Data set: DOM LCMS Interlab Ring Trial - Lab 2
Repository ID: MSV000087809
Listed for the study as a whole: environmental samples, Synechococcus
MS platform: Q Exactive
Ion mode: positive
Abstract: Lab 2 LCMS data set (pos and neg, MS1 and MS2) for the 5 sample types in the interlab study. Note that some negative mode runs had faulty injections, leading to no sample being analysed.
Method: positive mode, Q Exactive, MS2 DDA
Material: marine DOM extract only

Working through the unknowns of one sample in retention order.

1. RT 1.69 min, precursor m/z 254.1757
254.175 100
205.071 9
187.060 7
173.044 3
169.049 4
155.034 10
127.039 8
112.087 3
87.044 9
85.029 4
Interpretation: Small ions: 127.039 C6H7O3+, 87.044 C4H7O2+, 85.029 C4H5O2+.

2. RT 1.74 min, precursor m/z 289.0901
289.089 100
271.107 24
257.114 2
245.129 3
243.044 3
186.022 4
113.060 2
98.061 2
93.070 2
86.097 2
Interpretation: Ion formula C10H18NaO8+; adduct and structure open. This ion alone may not settle the call.

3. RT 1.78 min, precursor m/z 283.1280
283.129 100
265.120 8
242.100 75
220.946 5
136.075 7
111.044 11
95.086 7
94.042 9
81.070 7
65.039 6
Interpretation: Small ions: 111.044 C6H7O2+, 95.086 C7H11+, 81.070 C6H9+.

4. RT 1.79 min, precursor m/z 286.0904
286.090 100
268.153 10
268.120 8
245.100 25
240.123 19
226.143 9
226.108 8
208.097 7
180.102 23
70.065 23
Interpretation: Ion formula C10H17NNaO7+; adduct and structure open. This ion alone may not settle the call.

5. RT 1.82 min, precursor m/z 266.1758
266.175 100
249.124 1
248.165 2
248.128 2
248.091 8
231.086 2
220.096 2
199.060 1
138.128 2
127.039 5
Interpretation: Neutral losses: H2O to 248.165. Best ion formula, uncertain: C15H24NO3+.

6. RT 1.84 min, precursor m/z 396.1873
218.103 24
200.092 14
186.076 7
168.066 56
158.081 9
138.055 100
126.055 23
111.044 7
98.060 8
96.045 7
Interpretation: Tentatively COC1OC(C)C(OC2OC(CO)C(O)C(OC)C2NC(C)=O)C(O)C1O or a related isomer (C16H29NO10, [M+H]+). Class: Organooxygen compounds.

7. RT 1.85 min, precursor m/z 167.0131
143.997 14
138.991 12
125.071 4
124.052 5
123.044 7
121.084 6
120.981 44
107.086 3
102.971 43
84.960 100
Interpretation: Reads as inorganic or metal-containing ion. This scan alone may not settle the call.

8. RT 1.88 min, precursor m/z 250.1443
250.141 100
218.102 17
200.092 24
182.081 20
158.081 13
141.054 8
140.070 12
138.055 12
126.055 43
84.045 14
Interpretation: Neutral losses: C5H8 to 182.081. Small ions: 158.081 C7H12NO3+, 126.055 C6H8NO2+, 84.045 C4H6NO+.
